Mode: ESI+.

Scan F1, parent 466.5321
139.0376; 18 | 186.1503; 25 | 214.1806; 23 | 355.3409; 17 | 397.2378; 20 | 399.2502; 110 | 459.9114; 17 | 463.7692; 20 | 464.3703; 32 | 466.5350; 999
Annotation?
Best ion formula, uncertain: C32H68N+. A better scan would help confirm this. tR 9.8 min.

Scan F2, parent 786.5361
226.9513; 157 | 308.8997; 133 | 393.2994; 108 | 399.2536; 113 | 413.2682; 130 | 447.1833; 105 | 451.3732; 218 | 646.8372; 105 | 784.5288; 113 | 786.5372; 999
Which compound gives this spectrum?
Best ion formula, uncertain: C40H77NNaO12+. Another ion of the same compound would help confirm this. tR 10.1 min.
Fragment ions: 447.1833 C18H32NaO11+; 786.5372 C40H77NNaO12+ precursor

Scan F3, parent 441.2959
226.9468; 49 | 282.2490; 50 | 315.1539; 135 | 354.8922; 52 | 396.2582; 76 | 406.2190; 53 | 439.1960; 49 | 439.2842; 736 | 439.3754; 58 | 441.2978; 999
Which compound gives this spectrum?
Best ion formula, uncertain: C26H42NaO4+. A better scan would help confirm this. tR 10.3 min.

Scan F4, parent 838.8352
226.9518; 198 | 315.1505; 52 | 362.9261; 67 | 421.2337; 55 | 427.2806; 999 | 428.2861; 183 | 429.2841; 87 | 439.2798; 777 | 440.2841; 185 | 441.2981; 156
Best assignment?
Probably not a sample metabolite as such: salt cluster ion, C12H8O20F6Na11+. A better scan would help confirm this. tR 10.3 min.

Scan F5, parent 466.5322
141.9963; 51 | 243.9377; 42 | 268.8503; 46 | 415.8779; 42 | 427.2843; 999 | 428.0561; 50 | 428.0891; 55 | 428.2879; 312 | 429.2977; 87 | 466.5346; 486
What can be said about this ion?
Best ion formula, uncertain: C32H68N+. A better scan would help confirm this. Much of the strong signal is not assigned to this ion. tR 10.4 min.

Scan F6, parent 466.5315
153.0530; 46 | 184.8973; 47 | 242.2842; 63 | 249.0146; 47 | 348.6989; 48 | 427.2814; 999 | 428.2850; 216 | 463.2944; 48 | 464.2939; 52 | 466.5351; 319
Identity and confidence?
Best ion formula, uncertain: C32H68N+. A better scan would help confirm this. Much of the strong signal is not assigned to this ion. tR 10.4 min.

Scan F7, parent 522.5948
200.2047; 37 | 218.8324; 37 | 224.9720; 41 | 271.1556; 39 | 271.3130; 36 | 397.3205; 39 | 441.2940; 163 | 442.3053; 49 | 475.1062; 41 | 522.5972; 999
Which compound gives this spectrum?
Best ion formula, uncertain: C36H76N+. A better scan would help confirm this. tR 10.5 min.

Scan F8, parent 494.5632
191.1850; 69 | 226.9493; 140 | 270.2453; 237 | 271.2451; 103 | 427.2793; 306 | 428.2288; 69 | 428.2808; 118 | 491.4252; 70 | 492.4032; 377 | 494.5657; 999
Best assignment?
Best ion formula, uncertain: C34H72N+. A better scan would help confirm this. Much of the strong signal is not assigned to this ion. tR 10.5 min.

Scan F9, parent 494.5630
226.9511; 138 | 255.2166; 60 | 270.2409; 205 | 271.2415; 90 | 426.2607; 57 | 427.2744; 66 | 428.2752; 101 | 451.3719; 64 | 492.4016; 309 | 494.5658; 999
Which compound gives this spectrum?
Best ion formula, uncertain: C34H72N+. A better scan would help confirm this. tR 10.5 min.

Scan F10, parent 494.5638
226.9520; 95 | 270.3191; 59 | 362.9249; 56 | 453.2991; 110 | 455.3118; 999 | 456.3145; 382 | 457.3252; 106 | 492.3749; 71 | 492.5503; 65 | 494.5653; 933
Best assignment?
Best ion formula, uncertain: C34H72N+. A better scan would help confirm this. Much of the strong signal is not assigned to this ion. tR 10.7 min.

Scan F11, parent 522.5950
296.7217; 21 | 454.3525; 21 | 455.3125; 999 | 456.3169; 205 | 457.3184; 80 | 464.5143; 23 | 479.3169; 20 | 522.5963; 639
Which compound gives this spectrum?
Best ion formula, uncertain: C36H76N+. A better scan would help confirm this. Much of the strong signal is not assigned to this ion. tR 11.0 min.

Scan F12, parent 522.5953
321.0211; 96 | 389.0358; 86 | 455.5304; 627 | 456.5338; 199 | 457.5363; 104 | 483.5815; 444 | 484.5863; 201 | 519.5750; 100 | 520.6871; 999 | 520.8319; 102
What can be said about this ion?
Best ion formula, uncertain: C36H76N+. A better scan would help confirm this. tR 11.4 min.

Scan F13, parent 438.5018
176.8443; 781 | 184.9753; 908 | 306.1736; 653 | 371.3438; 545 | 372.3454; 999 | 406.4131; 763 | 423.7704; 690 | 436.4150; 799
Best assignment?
Best ion formula, uncertain: C30H64N+. A better scan would help confirm this. tR 11.4 min.

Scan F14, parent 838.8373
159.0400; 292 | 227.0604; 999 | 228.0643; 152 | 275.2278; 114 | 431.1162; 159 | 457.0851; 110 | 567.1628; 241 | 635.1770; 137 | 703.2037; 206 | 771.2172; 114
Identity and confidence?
Probably not a sample metabolite as such: salt cluster ion, C12H8O20F6Na11+. A better scan would help confirm this. tR 11.4 min.

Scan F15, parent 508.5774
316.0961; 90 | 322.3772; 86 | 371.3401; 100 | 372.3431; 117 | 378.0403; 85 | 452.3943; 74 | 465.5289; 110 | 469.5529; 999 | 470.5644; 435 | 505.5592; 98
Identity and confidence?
Best ion formula, uncertain: C35H74N+. A better scan would help confirm this. tR 11.5 min.

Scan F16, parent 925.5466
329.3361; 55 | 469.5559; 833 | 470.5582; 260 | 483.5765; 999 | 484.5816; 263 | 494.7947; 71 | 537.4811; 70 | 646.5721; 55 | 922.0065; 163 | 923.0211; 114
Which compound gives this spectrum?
Best ion formula, uncertain: C55H74N4NaO7+. Another ion of the same compound would help confirm this. Much of the strong signal is not assigned to this ion. tR 11.5 min.

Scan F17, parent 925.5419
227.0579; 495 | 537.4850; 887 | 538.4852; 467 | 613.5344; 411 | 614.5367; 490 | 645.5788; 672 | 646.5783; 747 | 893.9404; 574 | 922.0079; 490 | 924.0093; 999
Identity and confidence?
Best ion formula, uncertain: C55H74N4NaO7+. Another ion of the same compound would help confirm this. tR 11.8 min.

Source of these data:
Organism: Cyanobacteria
Acquired on: maXis
Preparation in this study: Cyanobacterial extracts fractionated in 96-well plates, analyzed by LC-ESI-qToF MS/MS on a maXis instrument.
Method: LC-ESI-qToF MS/MS, maXis
Data set: Cyanobacteria
